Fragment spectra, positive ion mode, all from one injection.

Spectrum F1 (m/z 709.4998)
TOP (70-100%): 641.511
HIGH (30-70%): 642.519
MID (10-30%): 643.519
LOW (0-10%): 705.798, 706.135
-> Formula candidates: C42H70NaO7+, score 0.10. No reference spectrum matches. RT 719 s.

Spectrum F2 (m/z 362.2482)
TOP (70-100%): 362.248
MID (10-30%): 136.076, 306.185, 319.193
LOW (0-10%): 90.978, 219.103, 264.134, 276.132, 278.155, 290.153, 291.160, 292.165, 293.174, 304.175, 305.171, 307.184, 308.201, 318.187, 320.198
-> Precursor loses C4H8 to 306.185. Formula candidates: C25H32NO+, score 0.72. The first would be C25H31NO as [M+H]+. Under C25H32NO+: main product ions: 308.201 C21H26NO+, 306.185 C21H24NO+, 290.153 C20H20NO+, 136.076 C8H10NO+. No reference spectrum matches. RT 576 s.

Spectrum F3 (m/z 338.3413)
TOP (70-100%): 284.294 [C18H38NO+]
MID (10-30%): 285.298
LOW (0-10%): 144.143
-> The ion is C22H44NO+. RT 590 s.

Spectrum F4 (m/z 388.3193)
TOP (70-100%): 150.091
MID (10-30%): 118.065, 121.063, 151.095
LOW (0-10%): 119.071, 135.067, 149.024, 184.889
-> By mass alone: 150.091 C9H12NO+, 118.065 C8H8N+. Formula: undetermined. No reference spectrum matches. RT 582 s.

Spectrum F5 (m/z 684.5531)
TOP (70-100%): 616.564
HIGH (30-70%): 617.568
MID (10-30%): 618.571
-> Likely inorganic or metal-containing ion. RT 781 s.

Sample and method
Source given for the study: food metagenome
MS platform: maXis
Extract: ethanol
Method: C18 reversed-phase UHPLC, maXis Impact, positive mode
Material: turkey
Title: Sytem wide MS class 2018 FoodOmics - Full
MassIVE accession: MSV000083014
